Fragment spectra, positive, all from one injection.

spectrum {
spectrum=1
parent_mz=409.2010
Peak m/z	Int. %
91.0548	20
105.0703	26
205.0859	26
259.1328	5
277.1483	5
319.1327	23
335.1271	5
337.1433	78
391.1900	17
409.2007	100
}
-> Assigned ions: 205.0859 C12H13O3+, 105.0703 C8H9+. Ion C25H29O5+, likely [M+H]+ of C25H28O5; structure open. Eluted at 4.7 min.

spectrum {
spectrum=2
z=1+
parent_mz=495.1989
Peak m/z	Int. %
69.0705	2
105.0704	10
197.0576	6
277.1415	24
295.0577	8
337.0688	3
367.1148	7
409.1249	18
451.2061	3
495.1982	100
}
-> Assigned ions: 277.1415 C14H22NaO4+, 105.0704 C8H9+. Ion formula probably C26H32NaO8+. Estimated probability 0.73. Eluted at 4.7 min.

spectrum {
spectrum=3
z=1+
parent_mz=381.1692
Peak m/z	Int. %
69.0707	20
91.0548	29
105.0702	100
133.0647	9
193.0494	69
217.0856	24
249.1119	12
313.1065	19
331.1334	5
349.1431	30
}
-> Main product ions: 193.0494 C10H9O4+, 105.0702 C8H9+, 91.0548 C7H7+, 69.0707 C5H9+. Ion C23H25O5+, likely [M+H]+ of C23H24O5; structure open. Estimated probability 0.77. Eluted at 4.9 min.

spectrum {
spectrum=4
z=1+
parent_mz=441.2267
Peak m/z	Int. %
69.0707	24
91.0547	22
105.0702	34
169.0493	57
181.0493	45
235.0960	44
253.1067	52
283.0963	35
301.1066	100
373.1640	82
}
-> The ion is C26H33O6+. This ion alone may not settle the call. Eluted at 4.7 min.

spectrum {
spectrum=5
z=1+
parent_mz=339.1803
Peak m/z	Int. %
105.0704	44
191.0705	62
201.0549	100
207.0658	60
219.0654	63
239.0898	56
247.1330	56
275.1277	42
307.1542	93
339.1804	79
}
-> Fragment formulas: 307.1542 C17H23O5+, 247.1330 C15H19O3+, 207.0658 C11H11O4+, 191.0705 C11H11O3+, 105.0704 C8H9+. Ion formula probably C18H27O6+. Estimated probability 0.57. Eluted at 4.8 min.
Possible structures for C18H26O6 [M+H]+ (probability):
- 0.20 CCCCOC(=O)CCCC#CC1(C)CC1(C(=O)OC)C(=O)OC
- 0.80 not listed

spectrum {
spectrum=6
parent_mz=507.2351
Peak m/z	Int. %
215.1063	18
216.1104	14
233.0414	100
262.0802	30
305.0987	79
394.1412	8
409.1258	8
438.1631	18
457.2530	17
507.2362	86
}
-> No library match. No formula scored well. Eluted at 4.9 min.

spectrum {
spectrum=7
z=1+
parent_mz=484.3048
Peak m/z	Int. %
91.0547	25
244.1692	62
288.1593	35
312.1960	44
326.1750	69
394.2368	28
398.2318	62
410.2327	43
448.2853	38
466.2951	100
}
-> Peaks explained: 326.1750 C20H24NO3+, 312.1960 C20H26NO2+. Ion C29H42NO5+, likely [M+H]+ of C29H41NO5; structure open. Estimated probability 0.84. Eluted at 4.6 min.

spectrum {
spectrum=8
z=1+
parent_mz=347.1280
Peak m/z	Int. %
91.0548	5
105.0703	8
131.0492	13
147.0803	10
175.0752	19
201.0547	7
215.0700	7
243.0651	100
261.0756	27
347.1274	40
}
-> Peaks explained: 175.0752 C11H11O2+, 131.0492 C9H7O+. Ion C22H19O4+, likely [M+H]+ of C22H18O4; structure open. Eluted at 4.9 min.

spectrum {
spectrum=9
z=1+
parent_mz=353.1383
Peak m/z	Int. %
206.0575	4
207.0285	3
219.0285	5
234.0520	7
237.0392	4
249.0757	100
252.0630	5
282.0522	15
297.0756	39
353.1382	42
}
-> Ion C21H21O5+, likely [M+H]+ of C21H20O5; structure open. Eluted at 4.9 min.

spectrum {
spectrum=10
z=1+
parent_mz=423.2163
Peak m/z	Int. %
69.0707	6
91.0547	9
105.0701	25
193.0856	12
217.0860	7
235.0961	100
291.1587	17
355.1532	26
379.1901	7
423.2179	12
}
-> The ion is C26H31O5+. This ion alone may not settle the call. Eluted at 4.8 min.

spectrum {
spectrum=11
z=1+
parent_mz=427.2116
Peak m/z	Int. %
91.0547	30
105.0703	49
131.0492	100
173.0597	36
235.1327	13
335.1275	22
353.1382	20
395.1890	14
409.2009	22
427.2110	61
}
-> Fragment formulas: 131.0492 C9H7O+, 105.0703 C8H9+. Ion C25H31O6+, likely [M+H]+ of C25H30O6; structure open. Estimated probability 0.83. Eluted at 4.9 min.

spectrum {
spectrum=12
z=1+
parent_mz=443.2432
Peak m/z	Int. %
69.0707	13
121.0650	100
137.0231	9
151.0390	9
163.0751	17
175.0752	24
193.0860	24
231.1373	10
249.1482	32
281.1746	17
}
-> Peaks explained: 193.0860 C11H13O3+, 175.0752 C11H11O2+, 163.0751 C10H11O2+, 151.0390 C8H7O3+, 121.0650 C8H9O+, 69.0707 C5H9+. Ion formula probably C26H35O6+. Estimated probability 0.81. Eluted at 4.6 min.

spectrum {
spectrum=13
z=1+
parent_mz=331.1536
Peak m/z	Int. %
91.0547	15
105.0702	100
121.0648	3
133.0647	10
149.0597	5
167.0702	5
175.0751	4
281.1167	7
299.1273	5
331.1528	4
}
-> Fragments: 167.0702 C9H11O3+, 149.0597 C9H9O2+, 133.0647 C9H9O+, 105.0702 C8H9+, 91.0547 C7H7+. Ion C19H23O5+, likely [M+H]+ of C19H22O5; structure open. Estimated probability 0.74. Eluted at 4.7 min.

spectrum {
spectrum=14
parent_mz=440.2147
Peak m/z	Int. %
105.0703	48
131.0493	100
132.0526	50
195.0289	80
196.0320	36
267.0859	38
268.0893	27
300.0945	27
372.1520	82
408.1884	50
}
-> Ion formula probably C26H31O6+. What was isolated is the M+1 isotope of that ion. Eluted at 4.8 min.

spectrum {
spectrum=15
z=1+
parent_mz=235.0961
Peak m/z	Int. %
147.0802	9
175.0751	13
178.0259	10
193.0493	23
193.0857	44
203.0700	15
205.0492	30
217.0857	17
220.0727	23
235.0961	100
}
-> The ion is C13H15O4+. This ion alone may not settle the call. Eluted at 4.8 min.

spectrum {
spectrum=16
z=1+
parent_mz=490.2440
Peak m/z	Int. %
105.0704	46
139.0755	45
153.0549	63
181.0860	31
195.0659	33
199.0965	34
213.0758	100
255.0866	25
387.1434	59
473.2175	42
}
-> Ion formula probably C26H36NO8+. Estimated probability 0.79. Eluted at 4.7 min.

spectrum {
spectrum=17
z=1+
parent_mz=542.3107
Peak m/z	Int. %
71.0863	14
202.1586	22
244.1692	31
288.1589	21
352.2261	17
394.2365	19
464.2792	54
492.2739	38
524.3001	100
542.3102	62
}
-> The ion is C31H44NO7+. Eluted at 4.6 min.

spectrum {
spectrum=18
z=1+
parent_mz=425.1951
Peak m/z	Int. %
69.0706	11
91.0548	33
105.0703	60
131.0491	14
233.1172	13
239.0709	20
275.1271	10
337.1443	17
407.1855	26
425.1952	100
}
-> Ion C25H29O6+, likely [M+H]+ of C25H28O6; structure open. Estimated probability 0.84. Eluted at 4.6 min.

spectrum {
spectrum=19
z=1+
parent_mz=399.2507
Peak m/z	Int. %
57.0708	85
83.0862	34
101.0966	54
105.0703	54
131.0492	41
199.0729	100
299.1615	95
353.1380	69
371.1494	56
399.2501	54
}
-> Likely Tri(butoxyethyl)phosphate, CCCCOCCOP(=O)(OCCOCCCC)OCCOCCCC (C18H39O7P, [M+H]+). Estimated probability 0.79. Eluted at 4.8 min.
Possible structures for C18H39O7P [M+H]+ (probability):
- 0.79 Tri(butoxyethyl)phosphate, CCCCOCCOP(=O)(OCCOCCCC)OCCOCCCC
- 0.06 tris[2-(2-methylpropoxy)ethyl] phosphate, CC(C)COCCOP(=O)(OCCOCC(C)C)OCCOCC(C)C
- 0.03 tris(2-butan-2-yloxyethyl) phosphate, CCC(C)OCCOP(=O)(OCCOC(C)CC)OCCOC(C)CC
- 0.12 not listed

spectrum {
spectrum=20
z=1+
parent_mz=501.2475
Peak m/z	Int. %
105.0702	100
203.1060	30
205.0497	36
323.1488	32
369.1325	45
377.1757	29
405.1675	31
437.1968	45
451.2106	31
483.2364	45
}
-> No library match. No formula scored well. By mass alone: 105.0702 C8H9+. Eluted at 4.8 min.

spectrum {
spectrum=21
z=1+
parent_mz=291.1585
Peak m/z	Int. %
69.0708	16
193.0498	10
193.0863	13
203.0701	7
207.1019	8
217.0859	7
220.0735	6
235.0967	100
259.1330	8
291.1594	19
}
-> Peaks explained: 235.0967 C13H15O4+, 193.0863 C11H13O3+, 193.0498 C10H9O4+, 69.0708 C5H9+. Ion C17H23O4+, likely [M+H]+ of C17H22O4; structure open. Estimated probability 0.74. Eluted at 4.8 min.

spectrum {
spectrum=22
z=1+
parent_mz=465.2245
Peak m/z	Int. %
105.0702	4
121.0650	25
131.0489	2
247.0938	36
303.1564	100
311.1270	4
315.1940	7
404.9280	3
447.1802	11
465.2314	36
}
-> Ion formula probably C26H34NaO6+. This ion alone may not settle the call. Eluted at 4.6 min.

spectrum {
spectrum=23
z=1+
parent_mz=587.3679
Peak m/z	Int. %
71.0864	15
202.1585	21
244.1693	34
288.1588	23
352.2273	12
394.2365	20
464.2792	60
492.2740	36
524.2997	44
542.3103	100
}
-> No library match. No formula scored well. By mass alone: 71.0864 C5H11+. Eluted at 4.6 min.

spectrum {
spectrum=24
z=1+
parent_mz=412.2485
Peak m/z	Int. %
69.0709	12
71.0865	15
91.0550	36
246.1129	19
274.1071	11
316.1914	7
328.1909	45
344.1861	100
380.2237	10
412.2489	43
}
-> Ion C25H34NO4+, likely [M+H]+ of C25H33NO4; structure open. Estimated probability 0.80. Eluted at 4.8 min.

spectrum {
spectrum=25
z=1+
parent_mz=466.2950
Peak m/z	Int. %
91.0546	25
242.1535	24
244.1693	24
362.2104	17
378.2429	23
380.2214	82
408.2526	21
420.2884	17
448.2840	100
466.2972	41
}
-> Ion formula probably C29H40NO4+. Eluted at 4.8 min.

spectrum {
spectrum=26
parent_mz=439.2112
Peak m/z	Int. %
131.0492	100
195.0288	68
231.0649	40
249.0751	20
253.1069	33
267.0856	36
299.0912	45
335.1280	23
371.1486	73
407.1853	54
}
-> Peaks explained: 195.0288 C9H7O5+, 131.0492 C9H7O+. Ion C26H31O6+, likely [M+H]+ of C26H30O6; structure open. Estimated probability 0.83. Eluted at 4.7 min.

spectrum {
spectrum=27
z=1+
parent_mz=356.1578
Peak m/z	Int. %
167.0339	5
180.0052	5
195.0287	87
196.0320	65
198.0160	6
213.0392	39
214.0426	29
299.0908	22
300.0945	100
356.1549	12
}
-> Ion formula probably C21H23O5+. What was isolated is the M+1 isotope of that ion. Eluted at 4.8 min.

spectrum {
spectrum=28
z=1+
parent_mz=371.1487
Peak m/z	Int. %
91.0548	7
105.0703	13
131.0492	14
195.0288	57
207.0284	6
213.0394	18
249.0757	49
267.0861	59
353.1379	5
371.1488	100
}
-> Fragment formulas: 249.0757 C13H13O5+, 213.0394 C9H9O6+, 195.0288 C9H7O5+, 131.0492 C9H7O+. Ion C21H23O6+, likely [M+H]+ of C21H22O6; structure open. Estimated probability 0.72. Eluted at 4.8 min.

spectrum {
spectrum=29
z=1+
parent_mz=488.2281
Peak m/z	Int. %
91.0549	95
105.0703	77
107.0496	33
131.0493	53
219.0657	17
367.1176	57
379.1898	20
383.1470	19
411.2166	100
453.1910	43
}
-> Fragment formulas: 411.2166 C25H31O5+, 131.0493 C9H7O+, 105.0703 C8H9+, 91.0549 C7H7+. Ion formula probably C26H34NO8+. Estimated probability 0.57. Eluted at 4.6 min.

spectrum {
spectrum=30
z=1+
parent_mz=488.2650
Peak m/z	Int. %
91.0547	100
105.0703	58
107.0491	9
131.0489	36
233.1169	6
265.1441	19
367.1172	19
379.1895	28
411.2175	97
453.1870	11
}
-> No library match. No formula scored well. By mass alone: 105.0703 C8H9+, 91.0547 C7H7+. Commonly read as 91.0547 (benzyl or tropylium), though other structures fit. Eluted at 4.7 min.

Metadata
Organism or sample type: Secamone ligustrifolia
Mass spectrometer: Q Exactive
Run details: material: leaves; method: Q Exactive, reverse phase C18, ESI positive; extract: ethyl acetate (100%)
Title: sdiv ecometabolomics toydataset
Tags: ecometabolomics
